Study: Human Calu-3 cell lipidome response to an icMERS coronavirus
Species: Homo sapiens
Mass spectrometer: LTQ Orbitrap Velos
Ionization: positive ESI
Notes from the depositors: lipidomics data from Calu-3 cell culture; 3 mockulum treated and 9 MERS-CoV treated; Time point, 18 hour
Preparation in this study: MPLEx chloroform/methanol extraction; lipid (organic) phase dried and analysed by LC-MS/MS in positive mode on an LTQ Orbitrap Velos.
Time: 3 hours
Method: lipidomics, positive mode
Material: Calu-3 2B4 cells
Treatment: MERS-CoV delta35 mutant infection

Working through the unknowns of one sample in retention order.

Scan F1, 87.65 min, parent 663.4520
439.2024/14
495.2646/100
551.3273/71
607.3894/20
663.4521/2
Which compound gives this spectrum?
Tentatively Tris(2,4-di-tert-butylphenyl)phosphate, CC(C)(C)c1ccc(OP(=O)(Oc2ccc(C(C)(C)C)cc2C(C)(C)C)Oc2ccc(C(C)(C)C)cc2C(C)(C)C)c(C(C)(C)C)c1 (C42H63O4P, [M+H]+). Likely class: Organic phosphoric acids and derivatives. Estimated probability 0.54.
Candidates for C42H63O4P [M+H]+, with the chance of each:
  Tris(2,4-di-tert-butylphenyl)phosphate, CC(C)(C)c1ccc(OP(=O)(Oc2ccc(C(C)(C)C)cc2C(C)(C)C)Oc2ccc(C(C)(C)C)cc2C(C)(C)C)c(C(C)(C)C)c1 (0.54)
  tris(3,5-ditert-butylphenyl) phosphate, CC(C)(C)c1cc(OP(=O)(Oc2cc(C(C)(C)C)cc(C(C)(C)C)c2)Oc2cc(C(C)(C)C)cc(C(C)(C)C)c2)cc(C(C)(C)C)c1 (0.04)
  other (0.42)
Peak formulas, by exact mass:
  439.2024 C26H32O4P+
  495.2646 C30H40O4P+
  551.3273 C34H48O4P+
  607.3894 C38H56O4P+
  663.4521 precursor

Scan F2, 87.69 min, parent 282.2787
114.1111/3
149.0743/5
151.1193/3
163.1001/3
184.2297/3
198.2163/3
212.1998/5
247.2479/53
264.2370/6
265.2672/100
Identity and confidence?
Ion formula C18H36NO+; adduct and structure open. A better scan would help confirm this. Some main peaks are unassigned, so the spectrum may be mixed.

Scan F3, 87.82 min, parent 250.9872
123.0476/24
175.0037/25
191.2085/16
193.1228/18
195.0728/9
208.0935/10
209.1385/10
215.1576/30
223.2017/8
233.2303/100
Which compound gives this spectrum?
Likely inorganic or metal-containing ion. A better scan would help confirm this. Estimated probability 0.78.

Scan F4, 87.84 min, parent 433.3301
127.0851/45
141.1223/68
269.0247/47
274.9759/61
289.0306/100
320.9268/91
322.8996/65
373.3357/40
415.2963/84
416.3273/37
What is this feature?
Best ion formula, uncertain: C27H45O4+. Some main peaks are unassigned, so the spectrum may be mixed.

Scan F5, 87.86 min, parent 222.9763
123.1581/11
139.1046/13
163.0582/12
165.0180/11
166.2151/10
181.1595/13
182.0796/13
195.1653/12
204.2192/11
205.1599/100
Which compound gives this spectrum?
Likely inorganic or metal-containing ion. A better scan would help confirm this. Estimated probability 0.78.

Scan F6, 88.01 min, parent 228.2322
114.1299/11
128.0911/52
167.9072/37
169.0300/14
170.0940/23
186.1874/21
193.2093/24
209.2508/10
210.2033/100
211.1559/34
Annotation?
Best ion formula, uncertain: C14H30NO+. A better scan would help confirm this. Some main peaks are unassigned, so the spectrum may be mixed.

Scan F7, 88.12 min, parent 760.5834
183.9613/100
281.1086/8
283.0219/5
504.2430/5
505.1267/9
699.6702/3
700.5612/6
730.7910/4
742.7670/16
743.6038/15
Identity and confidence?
Ion formula C42H83NO8P+; adduct and structure open. A better scan would help confirm this. Some main peaks are unassigned, so the spectrum may be mixed.

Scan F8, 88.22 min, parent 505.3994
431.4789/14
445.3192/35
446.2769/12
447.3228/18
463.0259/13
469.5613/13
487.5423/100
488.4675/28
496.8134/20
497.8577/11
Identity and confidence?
Best ion formula, uncertain: C30H53N2O4+. A better scan would help confirm this.

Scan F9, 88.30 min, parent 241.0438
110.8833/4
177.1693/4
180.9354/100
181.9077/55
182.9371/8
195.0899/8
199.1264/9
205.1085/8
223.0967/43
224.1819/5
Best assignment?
Likely inorganic or metal-containing ion. A better scan would help confirm this. Estimated probability 0.78.

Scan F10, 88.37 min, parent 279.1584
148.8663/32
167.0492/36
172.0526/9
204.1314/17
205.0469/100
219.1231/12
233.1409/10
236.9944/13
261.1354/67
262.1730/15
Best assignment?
Best ion formula, uncertain: C16H23O4+. A better scan would help confirm this. Some main peaks are unassigned, so the spectrum may be mixed.

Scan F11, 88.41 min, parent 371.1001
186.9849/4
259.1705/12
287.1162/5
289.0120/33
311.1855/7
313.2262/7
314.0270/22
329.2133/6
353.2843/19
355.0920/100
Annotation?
Likely siloxane background ion. A better scan would help confirm this. Estimated probability 0.93.

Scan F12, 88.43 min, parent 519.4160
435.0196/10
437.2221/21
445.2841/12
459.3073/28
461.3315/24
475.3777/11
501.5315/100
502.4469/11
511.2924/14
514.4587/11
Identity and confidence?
Best ion formula, uncertain: C31H55N2O4+. A better scan would help confirm this.

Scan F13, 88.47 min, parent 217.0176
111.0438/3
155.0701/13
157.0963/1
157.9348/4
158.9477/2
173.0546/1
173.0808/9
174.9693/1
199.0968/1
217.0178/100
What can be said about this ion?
Small ions: 111.0438 C6H7O2+. No formula scored well. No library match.

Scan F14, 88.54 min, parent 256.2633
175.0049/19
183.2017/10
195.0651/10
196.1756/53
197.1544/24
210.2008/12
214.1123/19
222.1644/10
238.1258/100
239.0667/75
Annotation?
Best ion formula, uncertain: C16H34NO+. A better scan would help confirm this.

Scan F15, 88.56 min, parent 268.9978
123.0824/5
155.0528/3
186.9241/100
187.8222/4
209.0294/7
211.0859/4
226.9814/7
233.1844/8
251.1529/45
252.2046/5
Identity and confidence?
Probably not a sample metabolite as such: salt cluster ion, C6H9O6Na4+. A better scan would help confirm this. Estimated probability 0.95.
